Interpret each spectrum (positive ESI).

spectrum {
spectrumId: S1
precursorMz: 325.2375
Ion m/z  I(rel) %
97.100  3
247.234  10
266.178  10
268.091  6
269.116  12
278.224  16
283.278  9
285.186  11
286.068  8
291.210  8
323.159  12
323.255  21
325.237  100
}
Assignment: Ion formula probably C17H34NaO4+. This ion alone may not settle the call. Retention time: 6.5 min.

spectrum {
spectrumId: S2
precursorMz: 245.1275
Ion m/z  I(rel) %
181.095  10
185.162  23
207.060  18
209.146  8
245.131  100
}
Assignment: Ion formula probably C14H17N2O2+. Retention time: 3.7 min.

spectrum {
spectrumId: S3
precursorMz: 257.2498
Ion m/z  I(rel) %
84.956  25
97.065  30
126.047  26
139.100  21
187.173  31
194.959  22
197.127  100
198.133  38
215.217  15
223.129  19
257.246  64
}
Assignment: Ion formula probably C16H33O2+. A better scan would help confirm this. Some main peaks are unassigned, so the spectrum may be mixed. Retention time: 3.2 min.

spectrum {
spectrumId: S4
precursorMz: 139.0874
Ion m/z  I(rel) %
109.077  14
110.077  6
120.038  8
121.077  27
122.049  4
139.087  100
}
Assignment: Ion formula probably C7H11N2O+. Confidence 0.52. Retention time: 3.1 min.
Annotated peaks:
- 139.087 = C7H11N2O+ precursor
- 121.077 = C7H9N2+ loss of H2O
- 109.077 = C6H9N2+ loss of CH2O
Ranked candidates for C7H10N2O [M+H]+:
- 15% (5-cyclopropyl-1H-imidazol-2-yl)methanol, OCc1ncc(C2CC2)[nH]1
- 85% something else

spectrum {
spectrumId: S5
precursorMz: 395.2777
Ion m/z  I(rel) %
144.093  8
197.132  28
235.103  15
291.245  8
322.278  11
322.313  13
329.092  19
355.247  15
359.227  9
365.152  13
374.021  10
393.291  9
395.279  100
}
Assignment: Ion formula probably C21H40NaO5+. This ion alone may not settle the call. Retention time: 6.2 min.

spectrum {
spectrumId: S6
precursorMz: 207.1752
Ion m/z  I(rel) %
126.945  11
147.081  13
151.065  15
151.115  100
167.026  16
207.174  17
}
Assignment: Ion formula probably C14H23O+. A better scan would help confirm this. Some main peaks are unassigned, so the spectrum may be mixed. Retention time: 6.3 min.

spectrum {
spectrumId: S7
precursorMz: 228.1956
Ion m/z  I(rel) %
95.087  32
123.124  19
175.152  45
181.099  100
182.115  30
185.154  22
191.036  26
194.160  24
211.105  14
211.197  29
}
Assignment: The ion is C13H26NO2+. A better scan would help confirm this. Some main peaks are unassigned, so the spectrum may be mixed. Retention time: 4.4 min.

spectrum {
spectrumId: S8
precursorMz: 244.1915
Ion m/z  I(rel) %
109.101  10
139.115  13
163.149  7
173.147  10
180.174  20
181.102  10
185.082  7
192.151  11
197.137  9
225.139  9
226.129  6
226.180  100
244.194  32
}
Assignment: [M+H]+ of C13H25NO3; a weak lead is N-Undecanoylglycine, CCCCCCCCCCC(=O)NCC(=O)O or something close to it. Confidence 0.56. Retention time: 4.1 min.
Annotated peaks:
- 226.180 = C13H24NO2+ loss of H2O
- 180.174 = C12H22N+ loss of CH2O2 + H2O
- 163.149 = C12H19+ loss of CH7NO3
- 109.101 = C8H13+
Ranked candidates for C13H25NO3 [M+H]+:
- 56% N-Undecanoylglycine, CCCCCCCCCCC(=O)NCC(=O)O
- 44% something else

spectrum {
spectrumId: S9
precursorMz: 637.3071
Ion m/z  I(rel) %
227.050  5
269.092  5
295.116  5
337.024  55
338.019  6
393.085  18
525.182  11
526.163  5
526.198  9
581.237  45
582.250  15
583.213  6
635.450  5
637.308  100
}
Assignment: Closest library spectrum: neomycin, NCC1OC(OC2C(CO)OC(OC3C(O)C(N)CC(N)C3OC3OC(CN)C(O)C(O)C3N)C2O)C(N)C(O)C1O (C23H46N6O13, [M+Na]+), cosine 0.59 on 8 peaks; too weak to name it. Retention time: 7.5 min.

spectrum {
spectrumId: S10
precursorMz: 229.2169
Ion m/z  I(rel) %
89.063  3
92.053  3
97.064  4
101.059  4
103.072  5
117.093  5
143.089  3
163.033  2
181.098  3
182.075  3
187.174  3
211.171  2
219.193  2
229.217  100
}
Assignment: The ion is C14H29O2+. A better scan would help confirm this. Retention time: 7.0 min.

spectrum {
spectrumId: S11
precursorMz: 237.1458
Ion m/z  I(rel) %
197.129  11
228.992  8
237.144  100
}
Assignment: Ion formula probably C12H22NaO3+. This ion alone may not settle the call. Retention time: 4.4 min.

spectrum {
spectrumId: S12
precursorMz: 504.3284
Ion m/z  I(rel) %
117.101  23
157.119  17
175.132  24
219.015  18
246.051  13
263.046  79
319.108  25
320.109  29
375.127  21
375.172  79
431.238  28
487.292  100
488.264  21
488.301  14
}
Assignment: Ion formula probably C29H47NO4P+. This ion alone may not settle the call. Confidence 0.74. Retention time: 6.9 min.
Annotated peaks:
- 487.292 = C29H44O4P+ loss of NH3
- 431.238 = C25H36O4P+ loss of C4H11N
- 375.172 = C21H28O4P+
- 319.108 = C17H20O4P+

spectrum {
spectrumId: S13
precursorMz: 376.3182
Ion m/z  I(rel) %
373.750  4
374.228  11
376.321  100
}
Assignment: Ion formula probably C22H43NNaO2+. This ion alone may not settle the call. Retention time: 7.4 min.

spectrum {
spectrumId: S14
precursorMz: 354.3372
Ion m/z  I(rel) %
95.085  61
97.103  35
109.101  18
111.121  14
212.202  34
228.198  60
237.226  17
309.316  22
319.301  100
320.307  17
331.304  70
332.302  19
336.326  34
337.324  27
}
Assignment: Neutral losses: H2O to 336.326, H2O + NH3 to 319.301, CH3NO to 309.316. Retention time: 7.4 min.

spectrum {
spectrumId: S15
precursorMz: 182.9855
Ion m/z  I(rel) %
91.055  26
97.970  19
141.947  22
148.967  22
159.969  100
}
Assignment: Reads as inorganic or metal-containing ion. A better scan would help confirm this. Confidence 0.77. Retention time: 3.2 min.

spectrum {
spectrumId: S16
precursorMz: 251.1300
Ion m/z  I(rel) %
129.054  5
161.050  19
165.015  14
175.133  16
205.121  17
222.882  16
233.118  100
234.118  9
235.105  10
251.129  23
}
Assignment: Neutral losses: H2O to 233.118. Candidate ion formulas, none certain: C14H19O4+, score 0.63; C11H23O4S+, score 0.35. Top candidate: [M+H]+ of C14H18O4. Under C14H19O4+: main product ions: 233.118 C14H17O3+, 205.121 C13H17O2+, 129.054 C6H9O3+. Retention time: 4.3 min.

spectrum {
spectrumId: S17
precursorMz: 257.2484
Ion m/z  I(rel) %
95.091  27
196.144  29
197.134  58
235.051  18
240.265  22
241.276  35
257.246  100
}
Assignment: Ion formula probably C16H33O2+. A better scan would help confirm this. Retention time: 4.5 min.

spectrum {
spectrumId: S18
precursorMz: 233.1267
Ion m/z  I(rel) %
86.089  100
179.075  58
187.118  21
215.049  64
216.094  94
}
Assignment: Ion formula probably C11H18N2NaO2+. This ion alone may not settle the call. Retention time: 4.6 min.

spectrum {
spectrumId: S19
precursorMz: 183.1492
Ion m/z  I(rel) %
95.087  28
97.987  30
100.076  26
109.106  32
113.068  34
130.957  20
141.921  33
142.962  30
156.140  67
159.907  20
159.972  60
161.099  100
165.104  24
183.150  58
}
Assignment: The ion is C10H19N2O+. A better scan would help confirm this. Some main peaks are unassigned, so the spectrum may be mixed. Retention time: 3.3 min.

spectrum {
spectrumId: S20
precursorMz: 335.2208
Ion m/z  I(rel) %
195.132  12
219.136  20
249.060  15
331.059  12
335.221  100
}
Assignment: Ion formula probably C20H31O4+. Retention time: 5.6 min.

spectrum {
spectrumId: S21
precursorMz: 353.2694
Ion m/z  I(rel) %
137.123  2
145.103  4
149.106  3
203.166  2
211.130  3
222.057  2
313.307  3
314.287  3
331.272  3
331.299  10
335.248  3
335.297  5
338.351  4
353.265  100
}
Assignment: Ion formula probably C19H38NaO4+. This ion alone may not settle the call. Retention time: 7.2 min.

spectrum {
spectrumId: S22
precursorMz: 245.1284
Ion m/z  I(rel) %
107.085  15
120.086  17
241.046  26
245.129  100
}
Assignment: Ion formula probably C14H17N2O2+. A better scan would help confirm this. Retention time: 4.9 min.

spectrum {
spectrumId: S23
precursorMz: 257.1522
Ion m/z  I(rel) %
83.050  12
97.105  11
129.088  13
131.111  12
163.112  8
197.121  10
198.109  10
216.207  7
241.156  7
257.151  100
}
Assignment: Ion formula probably C17H21O2+. May be an in-source fragment. Retention time: 6.5 min.

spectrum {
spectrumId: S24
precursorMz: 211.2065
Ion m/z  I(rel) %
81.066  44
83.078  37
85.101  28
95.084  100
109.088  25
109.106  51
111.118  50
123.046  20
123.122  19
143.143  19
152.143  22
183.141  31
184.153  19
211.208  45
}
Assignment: Neutral losses: C5H8 to 143.143. By mass alone: 111.118 C8H15+, 85.101 C6H13+. Retention time: 7.0 min.

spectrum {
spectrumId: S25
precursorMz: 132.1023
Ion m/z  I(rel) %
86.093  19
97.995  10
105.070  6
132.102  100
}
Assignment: Ion formula probably C6H14NO2+. Retention time: 3.1 min.

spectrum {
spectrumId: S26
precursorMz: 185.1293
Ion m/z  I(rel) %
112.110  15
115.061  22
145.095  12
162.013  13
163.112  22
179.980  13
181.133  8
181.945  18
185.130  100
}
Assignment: Ion formula probably C9H17N2O2+. A better scan would help confirm this. Retention time: 2.8 min.

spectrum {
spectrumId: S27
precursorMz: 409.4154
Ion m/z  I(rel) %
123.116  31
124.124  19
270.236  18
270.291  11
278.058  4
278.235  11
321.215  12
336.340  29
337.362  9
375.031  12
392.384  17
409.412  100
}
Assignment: Candidate ion formulas, none certain: C26H53N2O+, score 0.29. Retention time: 6.6 min.

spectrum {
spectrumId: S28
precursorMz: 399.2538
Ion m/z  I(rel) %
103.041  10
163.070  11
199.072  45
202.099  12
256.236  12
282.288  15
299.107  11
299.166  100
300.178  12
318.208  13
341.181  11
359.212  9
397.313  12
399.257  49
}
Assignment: The ion is C18H40O7P+. A better scan would help confirm this. Some main peaks are unassigned, so the spectrum may be mixed. Retention time: 6.2 min.

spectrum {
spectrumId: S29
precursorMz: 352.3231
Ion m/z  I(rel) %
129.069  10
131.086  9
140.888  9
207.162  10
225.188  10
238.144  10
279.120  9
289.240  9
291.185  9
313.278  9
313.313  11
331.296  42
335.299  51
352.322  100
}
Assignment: Ion formula probably C22H42NO2+. A better scan would help confirm this. Retention time: 7.0 min.

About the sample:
Mass spectrometer: maXis
Sample metadata: run type: blank
Dataset: Staphylococcus healthy skin isolates
Accession: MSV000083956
